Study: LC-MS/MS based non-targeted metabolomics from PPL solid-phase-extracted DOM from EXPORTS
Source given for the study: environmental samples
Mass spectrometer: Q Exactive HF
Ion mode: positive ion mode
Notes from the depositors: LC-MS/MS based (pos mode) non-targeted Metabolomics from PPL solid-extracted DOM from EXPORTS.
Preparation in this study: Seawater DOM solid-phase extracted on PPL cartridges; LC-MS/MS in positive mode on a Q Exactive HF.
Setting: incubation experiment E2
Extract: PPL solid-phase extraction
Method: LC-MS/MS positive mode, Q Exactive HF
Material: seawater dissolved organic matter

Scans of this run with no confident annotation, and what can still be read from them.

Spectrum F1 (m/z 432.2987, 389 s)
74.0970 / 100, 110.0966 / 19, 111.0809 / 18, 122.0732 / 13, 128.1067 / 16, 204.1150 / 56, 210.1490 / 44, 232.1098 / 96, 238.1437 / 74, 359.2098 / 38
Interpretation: By mass alone: 111.0809 C7H11O+, 110.0966 C7H12N+, 74.0970 C4H12N+.

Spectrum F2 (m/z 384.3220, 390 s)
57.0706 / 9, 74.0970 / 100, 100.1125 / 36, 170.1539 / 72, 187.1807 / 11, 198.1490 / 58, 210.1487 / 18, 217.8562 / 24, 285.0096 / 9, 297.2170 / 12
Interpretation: Likely formula C21H41N3O3 ([M+H]+, ion C21H42N3O3+). This scan alone may not settle the call. (p = 0.91).
Peak formulas, by exact mass: 210.1487 C12H20NO2+ | 198.1490 C11H20NO2+ | 187.1807 C10H23N2O+ | 170.1539 C10H20NO+ | 100.1125 C6H14N+ | 74.0970 C4H12N+ | 57.0706 C4H9+

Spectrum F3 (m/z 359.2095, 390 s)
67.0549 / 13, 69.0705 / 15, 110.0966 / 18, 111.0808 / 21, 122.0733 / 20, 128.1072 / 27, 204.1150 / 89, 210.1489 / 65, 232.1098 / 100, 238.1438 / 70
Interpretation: By mass alone: 128.1072 C7H14NO+, 111.0808 C7H11O+, 110.0966 C7H12N+, 69.0705 C5H9+, 67.0549 C5H7+.

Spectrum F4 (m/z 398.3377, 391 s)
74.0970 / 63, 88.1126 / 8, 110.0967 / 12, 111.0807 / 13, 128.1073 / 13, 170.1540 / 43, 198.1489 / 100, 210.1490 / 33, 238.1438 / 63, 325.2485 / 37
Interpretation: By mass alone: 170.1540 C10H20NO+, 128.1073 C7H14NO+, 111.0807 C7H11O+, 110.0967 C7H12N+, 88.1126 C5H14N+, 74.0970 C4H12N+.

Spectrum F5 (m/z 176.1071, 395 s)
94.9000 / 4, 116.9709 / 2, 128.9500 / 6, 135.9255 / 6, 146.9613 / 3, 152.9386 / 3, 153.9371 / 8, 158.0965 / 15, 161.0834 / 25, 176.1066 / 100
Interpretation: Likely formula C11H13NO ([M+H]+, ion C11H14NO+). (p = 0.83).
Peak formulas, by exact mass: 176.1066 precursor | 161.0834 C10H11NO+• | 158.0965 C11H12N+ (H2O lost)
Ranked candidates for C11H13NO [M+H]+: P-Dimethylaminocinnamaldehyde, CN(C)c1ccc(C=CC=O)cc1: 0.24 | 2,4,7-trimethyl-1H-indol-6-ol, Cc1cc2c(C)cc(O)c(C)c2[nH]1: 0.04 | none of these: 0.72

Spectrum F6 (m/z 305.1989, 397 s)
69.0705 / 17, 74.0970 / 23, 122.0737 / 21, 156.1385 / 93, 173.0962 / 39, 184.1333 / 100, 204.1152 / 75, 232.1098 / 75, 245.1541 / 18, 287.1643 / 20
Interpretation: By mass alone: 156.1385 C9H18NO+, 74.0970 C4H12N+, 69.0705 C5H9+.

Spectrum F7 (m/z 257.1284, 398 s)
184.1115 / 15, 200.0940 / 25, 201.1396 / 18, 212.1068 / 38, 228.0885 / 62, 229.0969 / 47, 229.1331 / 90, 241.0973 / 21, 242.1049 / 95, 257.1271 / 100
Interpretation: Neutral losses: CO to 229.1331, C2H4 to 229.0969, CH3NO to 212.1068.

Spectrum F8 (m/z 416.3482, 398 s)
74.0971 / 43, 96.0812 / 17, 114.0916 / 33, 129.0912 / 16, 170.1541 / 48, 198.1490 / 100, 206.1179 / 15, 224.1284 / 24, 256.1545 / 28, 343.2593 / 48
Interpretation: Formula candidates: C22H46N3O4+ (86% of fragment height). If C22H46N3O4+: peaks explained: 343.2593 C18H35N2O4+, 224.1284 C12H18NO3+, 206.1179 C12H16NO2+, 198.1490 C11H20NO2+, 170.1541 C10H20NO+, 129.0912 C7H13O2+, 114.0916 C6H12NO+, 96.0812 C6H10N+, 74.0971 C4H12N+.

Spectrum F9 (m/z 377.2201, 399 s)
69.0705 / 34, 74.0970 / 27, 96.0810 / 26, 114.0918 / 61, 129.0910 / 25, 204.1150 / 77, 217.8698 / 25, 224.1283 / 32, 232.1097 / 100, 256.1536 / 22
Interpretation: By mass alone: 129.0910 C7H13O2+, 114.0918 C6H12NO+, 96.0810 C6H10N+, 74.0970 C4H12N+, 69.0705 C5H9+. Formula candidates: C17H34N2O5P+ (73% of fragment height).

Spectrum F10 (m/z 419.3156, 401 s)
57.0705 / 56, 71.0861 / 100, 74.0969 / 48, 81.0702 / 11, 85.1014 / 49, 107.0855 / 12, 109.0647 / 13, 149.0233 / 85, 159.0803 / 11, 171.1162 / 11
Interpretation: Tentatively Diisononyl phthalate, CC(C)CCCCCCOC(=O)c1ccccc1C(=O)OCCCCCCC(C)C or a related isomer (C26H42O4, [M+H]+). Class: Benzene and substituted derivatives. (p = 0.57).
Peak formulas, by exact mass: 159.0803 C11H11O+ | 149.0233 C8H5O3+ | 109.0647 C7H9O+ | 107.0855 C8H11+ | 85.1014 C6H13+ | 81.0702 C6H9+ | 71.0861 C5H11+ | 57.0705 C4H9+
Ranked candidates for C26H42O4 [M+H]+: Diisononyl phthalate, CC(C)CCCCCCOC(=O)c1ccccc1C(=O)OCCCCCCC(C)C: 0.57 | Bis(3,5,5-trimethylhexyl) phthalate, CC(CCOC(=O)c1ccccc1C(=O)OCCC(C)CC(C)(C)C)CC(C)(C)C: 0.04 | none of these: 0.39

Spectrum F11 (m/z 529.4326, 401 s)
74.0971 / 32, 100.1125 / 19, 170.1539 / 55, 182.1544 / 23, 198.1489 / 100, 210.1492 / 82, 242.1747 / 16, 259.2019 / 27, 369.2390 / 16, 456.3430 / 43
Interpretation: By mass alone: 100.1125 C6H14N+, 74.0971 C4H12N+.

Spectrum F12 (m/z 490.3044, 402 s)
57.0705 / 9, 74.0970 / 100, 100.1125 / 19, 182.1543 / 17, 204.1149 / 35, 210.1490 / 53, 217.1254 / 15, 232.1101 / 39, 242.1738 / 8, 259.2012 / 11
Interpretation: By mass alone: 100.1125 C6H14N+, 74.0970 C4H12N+, 57.0705 C4H9+.

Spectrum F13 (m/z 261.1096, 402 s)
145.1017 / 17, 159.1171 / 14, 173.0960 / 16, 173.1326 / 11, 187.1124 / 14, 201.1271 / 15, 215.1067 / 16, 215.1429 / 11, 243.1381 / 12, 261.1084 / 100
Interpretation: By mass alone: 159.1171 C12H15+, 145.1017 C11H13+.

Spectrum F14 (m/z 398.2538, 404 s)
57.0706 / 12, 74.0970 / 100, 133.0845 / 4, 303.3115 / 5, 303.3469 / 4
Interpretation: Ion formula probably C21H36NO6+. (p = 0.83).
Peak formulas, by exact mass: 74.0970 C4H12N+ | 57.0706 C4H9+

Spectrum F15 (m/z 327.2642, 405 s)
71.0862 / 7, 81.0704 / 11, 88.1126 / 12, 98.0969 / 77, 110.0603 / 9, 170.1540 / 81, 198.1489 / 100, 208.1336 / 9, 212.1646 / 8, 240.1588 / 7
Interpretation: Likely formula C18H34N2O3 ([M+H]+, ion C18H35N2O3+). (p = 0.88).
Peak formulas, by exact mass: 212.1646 C12H22NO2+ | 198.1489 C11H20NO2+ | 170.1540 C10H20NO+ | 110.0603 C6H8NO+ | 98.0969 C6H12N+ | 88.1126 C5H14N+ | 81.0704 C6H9+ | 71.0862 C5H11+

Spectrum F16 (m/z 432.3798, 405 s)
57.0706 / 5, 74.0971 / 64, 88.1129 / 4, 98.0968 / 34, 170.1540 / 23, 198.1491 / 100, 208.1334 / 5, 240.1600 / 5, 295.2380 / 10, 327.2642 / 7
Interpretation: Formula candidates: C23H50N3O4+ (67% of fragment height). If C23H50N3O4+: assigned ions: 208.1334 C12H18NO2+, 198.1491 C11H20NO2+, 170.1540 C10H20NO+, 98.0968 C6H12N+, 88.1129 C5H14N+, 74.0971 C4H12N+, 57.0706 C4H9+.

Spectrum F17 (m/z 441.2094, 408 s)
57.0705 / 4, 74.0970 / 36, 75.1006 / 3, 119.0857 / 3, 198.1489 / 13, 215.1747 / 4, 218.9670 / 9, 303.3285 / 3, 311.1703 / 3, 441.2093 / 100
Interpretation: The ion is C20H34NaO9+. Another ion of the same compound would help confirm this.

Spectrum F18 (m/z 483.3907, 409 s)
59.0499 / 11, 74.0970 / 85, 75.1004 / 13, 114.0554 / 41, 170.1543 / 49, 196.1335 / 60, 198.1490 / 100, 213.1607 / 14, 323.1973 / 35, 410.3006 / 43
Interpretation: Formula candidates: C26H51N4O4+ (63% of fragment height). The first would be C26H50N4O4 as [M+H]+. If C26H51N4O4+: peaks explained: 213.1607 C11H21N2O2+, 198.1490 C11H20NO2+, 196.1335 C11H18NO2+, 170.1543 C10H20NO+, 114.0554 C5H8NO2+, 74.0970 C4H12N+, 59.0499 C3H7O+.

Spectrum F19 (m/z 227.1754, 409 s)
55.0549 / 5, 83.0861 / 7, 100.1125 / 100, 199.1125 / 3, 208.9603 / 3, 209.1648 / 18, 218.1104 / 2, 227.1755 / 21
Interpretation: [M+H]+ of C12H22N2O2; best candidate, uncertain: 1,8-diazacyclotetradecane-2,7-dione, O=C1CCCCC(=O)NCCCCCCN1. (p = 0.63).
Peak formulas, by exact mass: 227.1755 precursor | 209.1648 C12H21N2O+ (H2O lost) | 100.1125 C6H14N+ | 83.0861 C6H11+ | 55.0549 C4H7+
Ranked candidates for C12H22N2O2 [M+H]+: 1,8-diazacyclotetradecane-2,7-dione, O=C1CCCCC(=O)NCCCCCCN1: 0.63 | none of these: 0.37

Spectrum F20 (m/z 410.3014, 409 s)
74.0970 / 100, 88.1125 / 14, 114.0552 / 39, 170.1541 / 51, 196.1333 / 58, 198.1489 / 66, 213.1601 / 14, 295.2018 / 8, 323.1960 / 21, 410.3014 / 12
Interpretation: Ion formula probably C22H40N3O4+. (p = 0.78).
Peak formulas, by exact mass: 410.3014 precursor | 295.2018 C16H27N2O3+ | 213.1601 C11H21N2O2+ | 198.1489 C11H20NO2+ | 196.1333 C11H18NO2+ | 170.1541 C10H20NO+ | 114.0552 C5H8NO2+ | 88.1125 C5H14N+ | 74.0970 C4H12N+

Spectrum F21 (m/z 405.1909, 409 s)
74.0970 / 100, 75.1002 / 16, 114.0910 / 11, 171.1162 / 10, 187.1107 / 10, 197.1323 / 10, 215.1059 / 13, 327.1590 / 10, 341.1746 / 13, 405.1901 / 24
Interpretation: Ion formula probably C22H29O7+. Some main peaks are unassigned, so the spectrum may be mixed.

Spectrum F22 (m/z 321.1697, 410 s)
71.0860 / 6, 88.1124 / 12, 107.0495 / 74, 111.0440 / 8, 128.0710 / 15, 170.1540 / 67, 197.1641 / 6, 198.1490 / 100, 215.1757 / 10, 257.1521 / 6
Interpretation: Ion formula probably C18H25O5+. Some main peaks are unassigned, so the spectrum may be mixed.

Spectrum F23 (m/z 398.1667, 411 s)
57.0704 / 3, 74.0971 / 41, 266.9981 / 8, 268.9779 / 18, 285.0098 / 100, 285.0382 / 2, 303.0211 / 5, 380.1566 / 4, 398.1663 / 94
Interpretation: Likely siloxane background ion. (p = 0.95)

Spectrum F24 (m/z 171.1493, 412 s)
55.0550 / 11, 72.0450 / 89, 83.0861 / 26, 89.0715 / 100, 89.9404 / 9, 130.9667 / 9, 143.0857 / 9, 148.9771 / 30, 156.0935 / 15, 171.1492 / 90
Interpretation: [M+H]+ of C9H18N2O; best candidate, uncertain: 3-Cyclohexyl-1,1-dimethylurea, CN(C)C(=O)NC1CCCCC1. (p = 0.55).
Peak formulas, by exact mass: 171.1492 precursor | 89.0715 C3H9N2O+ (C6H10 lost) | 83.0861 C6H11+ (C3H8N2O lost) | 72.0450 C3H6NO+ (C6H13N lost) | 55.0550 C4H7+
Ranked candidates for C9H18N2O [M+H]+: 3-Cyclohexyl-1,1-dimethylurea, CN(C)C(=O)NC1CCCCC1: 0.55 | none of these: 0.45

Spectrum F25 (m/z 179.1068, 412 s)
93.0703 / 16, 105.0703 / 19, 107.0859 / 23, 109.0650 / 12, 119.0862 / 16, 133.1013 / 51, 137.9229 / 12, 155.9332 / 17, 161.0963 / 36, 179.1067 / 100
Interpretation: Likely formula C11H14O2 ([M+H]+, ion C11H15O2+). (p = 0.77).
Peak formulas, by exact mass: 179.1067 precursor | 161.0963 C11H13O+ (H2O lost) | 133.1013 C10H13+ (CH2O2 lost) | 119.0862 C9H11+ (C2H4O2 lost) | 109.0650 C7H9O+ (C4H6O lost) | 107.0859 C8H11+ (C3H4O2 lost) | 105.0703 C8H9+ (C3H6O2 lost) | 93.0703 C7H9+ (C4H6O2 lost)

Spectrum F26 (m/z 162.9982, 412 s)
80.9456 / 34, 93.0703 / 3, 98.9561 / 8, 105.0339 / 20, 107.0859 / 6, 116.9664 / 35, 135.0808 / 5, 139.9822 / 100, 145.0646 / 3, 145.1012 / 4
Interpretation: Likely inorganic or metal-containing ion. This scan alone may not settle the call. (p = 0.78)

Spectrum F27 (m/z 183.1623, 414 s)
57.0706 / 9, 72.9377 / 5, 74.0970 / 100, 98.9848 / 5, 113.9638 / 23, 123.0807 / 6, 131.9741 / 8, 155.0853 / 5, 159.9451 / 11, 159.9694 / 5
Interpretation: By mass alone: 74.0970 C4H12N+.

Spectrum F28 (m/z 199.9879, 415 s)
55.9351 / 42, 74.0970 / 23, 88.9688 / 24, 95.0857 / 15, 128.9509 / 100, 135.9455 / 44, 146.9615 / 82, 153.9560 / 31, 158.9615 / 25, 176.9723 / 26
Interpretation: Likely inorganic or metal-containing ion. (p = 0.80)

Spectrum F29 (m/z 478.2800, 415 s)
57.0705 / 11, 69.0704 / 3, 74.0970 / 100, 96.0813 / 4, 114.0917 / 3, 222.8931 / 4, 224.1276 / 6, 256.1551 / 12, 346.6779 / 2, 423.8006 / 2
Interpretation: Ion formula probably C26H40NO7+. This scan alone may not settle the call. (p = 0.82).
Peak formulas, by exact mass: 256.1551 C13H22NO4+ | 74.0970 C4H12N+ | 57.0705 C4H9+

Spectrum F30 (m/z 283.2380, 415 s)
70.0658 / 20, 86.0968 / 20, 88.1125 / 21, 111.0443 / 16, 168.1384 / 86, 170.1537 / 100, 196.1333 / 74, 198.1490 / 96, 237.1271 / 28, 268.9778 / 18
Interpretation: Likely formula C16H30N2O2 ([M+H]+, ion C16H31N2O2+). (p = 0.89).
Peak formulas, by exact mass: 198.1490 C11H20NO2+ (C5H11N lost) | 196.1333 C11H18NO2+ (C5H13N lost) | 170.1537 C10H20NO+ | 168.1384 C10H18NO+ | 111.0443 C6H7O2+ | 88.1125 C5H14N+ | 86.0968 C5H12N+ | 70.0658 C4H8N+
